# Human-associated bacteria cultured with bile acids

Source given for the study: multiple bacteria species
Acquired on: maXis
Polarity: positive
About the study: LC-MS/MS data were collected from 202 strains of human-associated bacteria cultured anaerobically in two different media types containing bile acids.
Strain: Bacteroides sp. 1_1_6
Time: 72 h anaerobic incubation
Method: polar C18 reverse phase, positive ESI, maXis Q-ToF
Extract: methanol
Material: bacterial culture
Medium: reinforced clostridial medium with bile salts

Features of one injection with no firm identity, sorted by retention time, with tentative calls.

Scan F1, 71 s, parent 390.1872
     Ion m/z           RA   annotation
      84.044       100.00    C4H6NO+
      86.096        98.68    C5H12N+
     102.054        50.73
     129.065        16.13  C5H9N2O2+
     130.049        50.98   C5H8NO3+
     141.067         9.17
     148.060        69.78  C5H10NO4+
     188.112        10.88
     196.144        21.63 C10H18N3O+
     197.127        46.92 C10H17N2O2+
     215.137        95.26 C10H19N2O3+
     216.142         9.77
     241.083        35.38 C10H13N2O5+
     259.091        40.23 C10H15N2O6+
Assignment: Tentatively Glu-Leu-Glu, CC(C)CC(NC(=O)C(N)CCC(=O)O)C(=O)NC(CCC(=O)O)C(=O)O or a related isomer (C16H27N3O8, [M+H]+). Likely class: Polypeptides. Estimated probability 0.60.
Structure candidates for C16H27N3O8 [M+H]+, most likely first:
  60% Glu-Leu-Glu, CC(C)CC(NC(=O)C(N)CCC(=O)O)C(=O)NC(CCC(=O)O)C(=O)O
  4% Glu-Ile-Glu, CCC(C)C(NC(=O)C(N)CCC(=O)O)C(=O)NC(CCC(=O)O)C(=O)O
  36% not listed

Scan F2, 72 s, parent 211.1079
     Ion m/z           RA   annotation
      84.045        12.15    C4H6NO+
      84.081         9.46    C5H10N+
      86.060        43.02    C4H8NO+
      86.095        11.51    C5H12N+
      98.060        77.83    C5H8NO+
      99.064         8.82
     103.053         9.46      C8H7+
     110.069        14.73
     112.085        10.75
     114.054        60.84 C5H8NO2+ (C5H7NO lost)
     120.079        45.39
     154.074        12.15 C7H10N2O2+•
     175.119        13.12
     211.109       100.00 C10H15N2O3+ precursor
Assignment: Tentatively Cyclic-Pro-hyp, O=C1C2CC(O)CN2C(=O)C2CCCN12 or a related isomer (C10H14N2O3, [M+H]+). Likely class: Carboxylic acids and derivatives. Estimated probability 0.60.
Structure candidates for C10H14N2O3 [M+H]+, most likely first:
  60% Cyclic-Pro-hyp, O=C1C2CC(O)CN2C(=O)C2CCCN12
  40% not listed

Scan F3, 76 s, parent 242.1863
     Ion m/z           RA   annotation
      83.058        22.75
      84.045        28.81    C4H6NO+
      84.080        57.91    C5H10N+
      85.038        26.56
      86.096        33.01    C5H12N+
      96.080        22.17    C6H10N+
     112.075        43.26   C6H10NO+
     113.032        17.68
     113.107        42.19   C6H13N2+
     129.102        19.14  C6H13N2O+
     141.101       100.00  C7H13N2O+
     152.142        29.39 C10H18N+ (C2H6N2O2 lost)
     197.165        57.13 C11H21N2O+ (CH3NO lost)
     225.161        65.82
Assignment: C12H24N3O2+; most likely C12H23N3O2 as [M+H]+. No structure assigned. Likely class: Carboxylic acids and derivatives. Estimated probability 0.83.
Structure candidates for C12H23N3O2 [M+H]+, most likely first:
  27% 3-(4-aminobutyl)-6-(2-methylpropyl)piperazine-2,5-dione, CC(C)CC1NC(=O)C(CCCCN)NC1=O
  8% 3-(4-aminobutyl)-6-[(2S)-butan-2-yl]piperazine-2,5-dione, CCC(C)C1NC(=O)C(CCCCN)NC1=O (in silico)
  65% not listed

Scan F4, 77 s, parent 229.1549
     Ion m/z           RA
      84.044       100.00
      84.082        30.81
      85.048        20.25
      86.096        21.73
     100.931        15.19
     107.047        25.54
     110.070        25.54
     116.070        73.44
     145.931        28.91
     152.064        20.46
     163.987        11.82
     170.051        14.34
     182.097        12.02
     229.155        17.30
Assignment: C11H21N2O3+; most likely C11H20N2O3 as [M+H]+. No structure assigned.

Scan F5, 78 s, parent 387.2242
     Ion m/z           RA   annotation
      84.081        12.73    C5H10N+
      86.095        24.39
      93.044        10.12    C5H5N2+
     101.070        16.71   C4H9N2O+
     102.054        11.65   C4H8NO2+
     110.069        12.46
     170.119        13.73
     173.127        62.79 C8H17N2O2+
     174.131         8.58
     187.108       100.00 C8H15N2O3+
     188.109        15.81
     197.127        19.87 C10H17N2O2+
     215.138        24.76 C10H19N2O3+
     230.109         8.40
Assignment: Ion formula probably C17H31N4O6+. Estimated probability 0.67.

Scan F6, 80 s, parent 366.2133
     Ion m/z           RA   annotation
      86.096        13.54    C5H12N+
     110.071       100.00    C5H8N3+
     111.073        11.11
     116.071        14.10  C5H10NO2+
     122.061        11.44
     136.077        23.03
     138.064         5.19
     178.133        57.18  C10H16N3+
     203.104        31.15 C11H13N3O+•
     206.131         7.45
     223.155        64.26 C11H19N4O+
     224.158         9.20
     251.149        17.92 C12H19N4O2+
     281.151         6.86 C14H21N2O4+ (C3H7N3 lost)
Assignment: Tentatively CCC(C)C(NC(=O)C(N)Cc1cnc[nH]1)C(=O)N1CCCC1C(=O)O or a related isomer (C17H27N5O4, [M+H]+). Estimated probability 0.51.
Structure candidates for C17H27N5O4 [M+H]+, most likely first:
  11% CCC(C)C(NC(=O)C(N)Cc1cnc[nH]1)C(=O)N1CCCC1C(=O)O
  7% CC(C)CC(NC(=O)C(N)Cc1cnc[nH]1)C(=O)N1CCCC1C(=O)O
  82% not listed

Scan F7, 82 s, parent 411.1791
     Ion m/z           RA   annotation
      84.081        19.47    C5H10N+
     116.069        11.97
     133.030        11.42
     150.059        12.35
     150.091        80.37   C9H12NO+
     180.101        22.40 C10H14NO2+
     198.113        37.50 C10H16NO3+
     216.123       100.00 C10H18NO4+
     228.067        18.04
     276.091        14.45 C11H18NO5S+
     327.138        67.82 C15H23N2O4S+ (CH8O4 lost)
     328.139        13.95
     357.151        28.17
     375.161        12.35
Assignment: C16H31N2O8S+; most likely C16H30N2O8S as [M+H]+. No structure assigned. Estimated probability 0.86.
Structure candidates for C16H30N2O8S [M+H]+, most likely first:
  9% CSCCC(NC(=O)C(NCC(=O)C(O)C(O)C(O)CO)C(C)C)C(=O)O (in silico)
  4% CSCCC(NC(=O)C(NCC1(O)OCC(O)C(O)C1O)C(C)C)C(=O)O (in silico)
  87% not listed

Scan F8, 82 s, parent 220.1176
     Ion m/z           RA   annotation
      84.082         4.50
      86.097         5.11    C5H12N+
      90.057         3.44
      93.071         3.70
     103.053        24.28      C8H7+
     110.070         7.67
     120.080       100.00    C8H10N+
     124.076        10.23 C7H10NO+ (C2H8O4 lost)
     132.044         7.10 C8H6NO+ (CH12O4 lost)
     158.059        15.19
Assignment: [M+H]+ of C9H17NO5, probably pantothenic acid, CC(C)(CO)C(O)C(=O)NCCC(=O)O. Estimated probability 0.84.
Structure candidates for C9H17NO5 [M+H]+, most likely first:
  84% pantothenic acid, CC(C)(CO)C(O)C(=O)NCCC(=O)O
  16% not listed

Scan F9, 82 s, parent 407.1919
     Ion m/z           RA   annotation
     129.100        13.51
     130.051        18.42
     136.077        44.82
     147.075        35.91 C5H11N2O3+
     148.081        14.12
     150.092        19.87   C9H12NO+
     166.086        15.73  C9H12NO2+
     212.083        17.81 C14H12O2+•
     213.121        14.12
     216.121        18.80
     227.103        13.43 C10H15N2O4+
     244.129       100.00 C10H18N3O4+
     245.132        16.20
     327.136        25.71
Assignment: Ion formula probably C19H27N4O6+. Estimated probability 0.56.
Structure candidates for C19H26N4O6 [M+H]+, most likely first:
  32% Tyr-Pro-Gln, NC(=O)CCC(NC(=O)C1CCCN1C(=O)C(N)Cc1ccc(O)cc1)C(=O)O
  68% not listed

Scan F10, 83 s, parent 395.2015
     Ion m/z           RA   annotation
      86.096        44.02    C5H12N+
      98.059        37.62    C5H8NO+
     116.071        38.50  C5H10NO2+
     120.080        44.70    C8H10N+
     124.074        31.42   C7H10NO+
     132.101        47.78  C6H14NO2+
     138.054        32.96   C7H8NO2+
     147.060        50.88
     184.063        28.54 C11H8N2O+•
     195.119        29.20
     215.139        40.70 C10H19N2O3+
     311.160       100.00 C15H23N2O5+ (CH8O4 lost)
     341.172        46.02 C16H25N2O6+ (3 H2O lost)
     359.185        36.50
Assignment: C16H31N2O9+; most likely C16H30N2O9 as [M+H]+. No structure assigned. This scan alone may not settle the call. Estimated probability 0.75.

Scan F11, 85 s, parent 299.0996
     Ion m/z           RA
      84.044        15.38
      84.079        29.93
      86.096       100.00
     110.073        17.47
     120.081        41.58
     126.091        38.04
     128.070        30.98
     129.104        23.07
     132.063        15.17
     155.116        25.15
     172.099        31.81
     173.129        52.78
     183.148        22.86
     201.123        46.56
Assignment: Neutral losses: H3PO4 to 201.123. Low-mass fragments fit 120.081 C8H10N+, 86.096 C5H12N+, 84.044 C4H6NO+. Commonly read as 120.081 (phenylalanine immonium), 86.096 (leucine or isoleucine immonium), 84.044 (glutamate or glutamine fragment), though other structures fit.

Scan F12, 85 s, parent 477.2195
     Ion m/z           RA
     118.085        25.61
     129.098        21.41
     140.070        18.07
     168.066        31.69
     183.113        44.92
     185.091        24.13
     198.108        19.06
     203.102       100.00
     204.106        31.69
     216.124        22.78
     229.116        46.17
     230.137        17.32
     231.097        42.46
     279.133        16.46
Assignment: Reads as magnesium adduct ion (MgC15H39N3O10S+). Estimated probability 0.54.

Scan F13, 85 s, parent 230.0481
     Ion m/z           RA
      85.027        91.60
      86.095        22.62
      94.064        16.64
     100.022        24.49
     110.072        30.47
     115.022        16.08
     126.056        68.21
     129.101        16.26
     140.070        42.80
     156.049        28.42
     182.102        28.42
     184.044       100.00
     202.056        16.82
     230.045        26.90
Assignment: Ion formula C9H12NO4S+; adduct and structure open. This scan alone may not settle the call.

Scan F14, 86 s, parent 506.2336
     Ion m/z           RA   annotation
     116.070        30.22  C5H10NO2+
     136.074        15.05   C8H10NO+
     150.091        36.01   C9H12NO+
     180.065        22.60  C9H10NO3+
     180.101        21.28 C10H14NO2+
     198.111        23.11 C10H16NO3+
     216.123        76.22 C10H18NO4+
     225.123        26.34 C11H17N2O3+
     230.137        15.39 C11H20NO4+
     234.133        20.73 C10H20NO5+
     279.135       100.00 C14H19N2O4+
     281.151        16.54 C14H21N2O4+
     307.129        35.60
     309.146        29.88 C18H19N3O2+•
Assignment: C21H36N3O11+; most likely C21H35N3O11 as [M+H]+. No structure assigned. Estimated probability 0.75.
Structure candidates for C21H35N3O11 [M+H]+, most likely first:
  13% CC(C)C(NCC(=O)C(O)C(O)C(O)CO)C(=O)NC(CCC(=O)O)C(=O)N1CCCC1C(=O)O (in silico)
  87% not listed

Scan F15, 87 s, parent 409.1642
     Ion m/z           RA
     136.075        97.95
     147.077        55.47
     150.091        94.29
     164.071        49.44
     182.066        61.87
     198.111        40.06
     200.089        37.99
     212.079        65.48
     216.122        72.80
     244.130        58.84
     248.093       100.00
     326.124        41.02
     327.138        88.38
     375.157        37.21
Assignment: Low-mass fragments fit 150.091 C9H12NO+. Tentative formulas, best first: C16H29N2O8S+ (score 0.34, explains 88%).

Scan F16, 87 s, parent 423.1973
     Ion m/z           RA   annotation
      86.097        99.46    C5H12N+
     102.055        38.45   C4H8NO2+
     132.101        47.22  C6H14NO2+
     136.075        43.51   C8H10NO+
     162.055        55.71   C9H8NO2+
     192.068        45.90  C13H8N2+•
     194.117        36.33 C11H16NO2+
     197.128        58.64 C10H17N2O2+
     210.112        57.28 C11H16NO3+
     230.139        52.54 C11H20NO4+
     321.144        55.18 C16H21N2O5+
     338.171        35.55
     339.159       100.00
     387.171        39.53
Assignment: C17H31N2O10+; most likely C17H30N2O10 as [M+H]+. No structure assigned. This scan alone may not settle the call. Estimated probability 0.76.

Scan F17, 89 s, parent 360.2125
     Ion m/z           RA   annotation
      84.080        16.97    C5H10N+
      86.096       100.00    C5H12N+
     112.088        13.94
     129.103        28.52  C6H13N2O+
     130.061        12.27  C4H8N3O2+
     148.060        20.64  C5H10NO4+
     175.118        26.15
     183.149        14.82 C10H19N2O+
     185.166        58.89
     188.069        12.74 C11H10NO2+
     189.088        23.99
     244.128        15.45 C10H18N3O4+
     245.131        13.62
     247.127        14.82 C10H19N2O5+
Assignment: Ion formula probably C16H30N3O6+. Estimated probability 0.66.
Structure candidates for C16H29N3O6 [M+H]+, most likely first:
  14% Leu-Val-Glu, CC(C)CC(N)C(=O)NC(C(=O)NC(CCC(=O)O)C(=O)O)C(C)C
  10% Ile-Val-Glu, CCC(C)C(N)C(=O)NC(C(=O)NC(CCC(=O)O)C(=O)O)C(C)C
  4% Val-Ile-Glu, CCC(C)C(NC(=O)C(N)C(C)C)C(=O)NC(CCC(=O)O)C(=O)O
  72% not listed

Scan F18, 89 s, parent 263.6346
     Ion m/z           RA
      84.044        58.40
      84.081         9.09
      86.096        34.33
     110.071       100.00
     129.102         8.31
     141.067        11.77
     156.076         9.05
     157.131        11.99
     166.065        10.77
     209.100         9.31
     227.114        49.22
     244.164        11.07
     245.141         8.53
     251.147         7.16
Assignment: No annotation.

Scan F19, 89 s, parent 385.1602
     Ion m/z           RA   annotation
     112.086        15.15
     120.080        57.42    C8H10N+
     129.103        15.56  C6H13N2O+
     157.109        17.63
     162.089        16.11
     187.104        17.77
     198.091        42.02  C13H12NO+
     202.085        16.11 C12H12NO2+
     223.105        17.08
     246.111        27.27 C14H16NO3+
     264.124        35.82
     301.121       100.00
     302.123        21.22
     349.140        34.99 C17H21N2O6+ (2 H2O lost)
Assignment: C17H25N2O8+; most likely C17H24N2O8 as [M+H]+. No structure assigned. Likely class: Carboxylic acids and derivatives. Estimated probability 0.92.
Structure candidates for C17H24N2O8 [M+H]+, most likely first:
  9% O=C(O)CNC(=O)C(Cc1ccccc1)NCC(=O)C(O)C(O)C(O)CO (in silico)
  6% O=C(O)CNC(=O)C(Cc1ccccc1)NCC1(O)OC(CO)C(O)C1O (in silico)
  85% not listed

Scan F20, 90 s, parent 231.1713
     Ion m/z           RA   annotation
      83.014         5.49
      84.081        13.68    C5H10N+
      85.028        91.80    C4H5O2+
      86.096       100.00    C5H12N+
     110.070         5.96
     120.060         4.66
     128.070         7.26  C6H10NO2+
     129.108         8.66
     132.078         7.82
     134.997         5.22
     135.948         4.47
     144.100         9.12
     161.078         5.12
     229.155         6.15
Assignment: Ion formula probably C11H23N2O3+. Estimated probability 0.53.

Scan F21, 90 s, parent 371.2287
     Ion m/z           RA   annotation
      84.043        24.88
      84.080        67.24    C5H10N+
      86.060        21.68    C4H8NO+
      86.095        38.43    C5H12N+
     127.085        98.54
     129.066        97.31  C5H9N2O2+
     129.102        78.08  C6H13N2O+
     130.065        28.08     C9H8N+
     130.086        45.07  C6H12NO2+
     147.110        45.07
     155.080       100.00
     173.093        21.68
     197.130        52.44
     371.226        93.12 C17H31N4O5+ precursor
Assignment: Ion formula C17H31N4O5+; adduct and structure open. This scan alone may not settle the call. Estimated probability 0.95.

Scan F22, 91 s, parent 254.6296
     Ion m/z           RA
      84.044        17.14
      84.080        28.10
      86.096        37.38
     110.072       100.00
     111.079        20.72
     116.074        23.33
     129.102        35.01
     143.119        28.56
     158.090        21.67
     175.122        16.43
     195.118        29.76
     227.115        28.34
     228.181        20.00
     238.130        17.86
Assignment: Not annotated.

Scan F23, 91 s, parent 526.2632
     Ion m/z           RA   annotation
      86.095        44.75    C5H12N+
     110.071       100.00    C5H8N3+
     111.071        25.90
     136.074        17.91   C6H8N4+•
     187.110        28.37 C11H13N3+•
     194.117        19.04 C11H16NO2+
     198.078        18.09   C10H8N5+
     209.104        28.96
     227.115        81.74
     244.128        21.34 C10H18N3O4+
     260.159        22.09
     293.155        37.33 C9H21N6O5+
     422.197        17.33 C14H28N7O8+
     437.210        19.43
Assignment: C22H36N7O8+; most likely C22H35N7O8 as [M+H]+. No structure assigned. Likely class: Polypeptides. This scan alone may not settle the call. Estimated probability 0.82.
Structure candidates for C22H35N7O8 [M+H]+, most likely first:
  11% CCC(C)C(NC(=O)CNC(=O)C(N)CCC(=O)O)C(=O)NC(Cc1cnc[nH]1)C(=O)NC(C)C(=O)O (in silico)
  6% CC(C)CC(NC(=O)CNC(=O)C(N)CCC(=O)O)C(=O)NC(Cc1cnc[nH]1)C(=O)NC(C)C(=O)O
  83% not listed

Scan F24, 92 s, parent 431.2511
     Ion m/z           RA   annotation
      84.044        28.61    C4H6NO+
      86.096        63.87    C5H12N+
     110.070        13.12
     130.053        13.27
     136.075        35.99   C8H10NO+
     143.128        25.66   C6H15N4+
     171.076        14.75 C7H11N2O3+
     181.094        15.64
     182.080        19.47  C9H12NO3+
     189.088        13.87 C10H11N3O+•
     212.100        13.27
     215.141        27.44
     217.118       100.00 C9H17N2O4+
     325.182        12.10
Assignment: C19H35N4O7+; most likely C19H34N4O7 as [M+H]+. No structure assigned. Likely class: Polypeptides. This scan alone may not settle the call. Estimated probability 0.86.
Structure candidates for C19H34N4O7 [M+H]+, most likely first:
  6% CC(C)CC(N)C(=O)NC(C(=O)N1CCCC1C(=O)NC(C(=O)O)C(C)O)C(C)O (in silico)
  5% CCC(C)C(N)C(=O)NC(C(=O)N1CCCC1C(=O)NC(C(=O)O)C(C)O)C(C)O (in silico)
  89% not listed

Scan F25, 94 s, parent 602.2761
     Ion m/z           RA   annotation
      84.043        16.96    C4H6NO+
      86.095        15.22
     147.074        59.86
     171.077       100.00
     188.102        14.71
     256.167        26.29
     268.094        20.24 C12H10N7O+
     284.158        35.99
     343.130        31.67
     357.144        16.61
     430.231        73.54
     431.244        28.54 C14H35N6O9+
     456.211        28.88
     600.294        22.14
Assignment: C24H40N7O11+; most likely C24H39N7O11 as [M+H]+. No structure assigned. This scan alone may not settle the call. Estimated probability 0.85.

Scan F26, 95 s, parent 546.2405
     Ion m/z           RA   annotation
     102.055        17.52   C4H8NO2+
     116.069        15.42
     136.076        22.77   C8H10NO+
     143.082        15.42 C6H11N2O2+
     148.059        19.43  C5H10NO4+
     155.081        19.43 C7H11N2O2+
     157.097        43.97 C7H13N2O2+
     185.097        14.18   C13H13O+
     187.105        44.82
     235.092        77.39 C8H15N2O6+
     236.096        14.36
     245.075        15.23
     332.143       100.00 C13H22N3O7+
     333.142        26.10
Assignment: Ion formula probably C22H36N5O11+. Estimated probability 0.55.

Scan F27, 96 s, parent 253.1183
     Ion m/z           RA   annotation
      84.045        16.19    C4H6NO+
      84.081         4.52    C5H10N+
      86.098         7.90
      93.048         7.40
      95.059         7.46
     110.072        50.63
     120.081       100.00    C8H10N+
     121.083        12.67
     131.050         8.40     C9H7O+
     131.847         7.21
     134.097         5.77    C9H12N+
     166.086        30.86 C9H12NO2+ (C3H5NO2 lost)
     195.110         8.78
     227.106         6.34
Assignment: Tentatively Ser-phe, NC(CO)C(=O)NC(Cc1ccccc1)C(=O)O or a related isomer (C12H16N2O4, [M+H]+). Likely class: Carboxylic acids and derivatives. Estimated probability 0.69.
Structure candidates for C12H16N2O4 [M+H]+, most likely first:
  27% Ser-phe, NC(CO)C(=O)NC(Cc1ccccc1)C(=O)O
  5% H-Phe-Ser-OH, NC(Cc1ccccc1)C(=O)NC(CO)C(=O)O
  68% not listed

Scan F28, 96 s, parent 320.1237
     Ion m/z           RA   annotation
      84.044        41.75    C4H6NO+
      86.057        42.02
      86.096        84.18    C5H12N+
     102.054        75.15   C4H8NO2+
     116.071        51.95  C5H10NO2+
     132.080        35.08    C9H10N+
     141.066        80.62  C6H9N2O2+
     143.082        37.18
     143.118        18.71
     144.082        55.13
     158.093        29.98 C6H12N3O2+
     159.089       100.00
     170.059        45.95   C11H8NO+
     197.135        20.03
Assignment: Tentatively Tryptophyl-Aspartate, NC(Cc1c[nH]c2ccccc12)C(=O)NC(CC(=O)O)C(=O)O or a related isomer (C15H17N3O5, [M+H]+). Likely class: Carboxylic acids and derivatives. Estimated probability 0.62.
Structure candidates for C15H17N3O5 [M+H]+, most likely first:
  62% Tryptophyl-Aspartate, NC(Cc1c[nH]c2ccccc12)C(=O)NC(CC(=O)O)C(=O)O
  4% NC(CC(=O)O)C(=O)OC(=O)C(N)Cc1c[nH]c2ccccc12
  34% not listed

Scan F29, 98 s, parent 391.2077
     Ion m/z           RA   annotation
      84.080        18.86    C5H10N+
      86.095        13.07
     110.072        14.69
     116.069        13.18
     120.081        33.76    C8H10N+
     129.099        11.04
     140.072        11.58
     147.113        13.61 C6H15N2O2+
     214.109        24.65 C13H14N2O+•
     229.153        17.90 C11H21N2O3+
     232.121        12.11
     258.134        14.89 C12H20NO5+
     355.187       100.00 C17H27N2O6+ (2 H2O lost)
     373.196        13.18 C17H29N2O7+ (H2O lost)
Assignment: C17H31N2O8+; most likely C17H30N2O8 as [M+H]+. No structure assigned. This scan alone may not settle the call. Estimated probability 0.76.
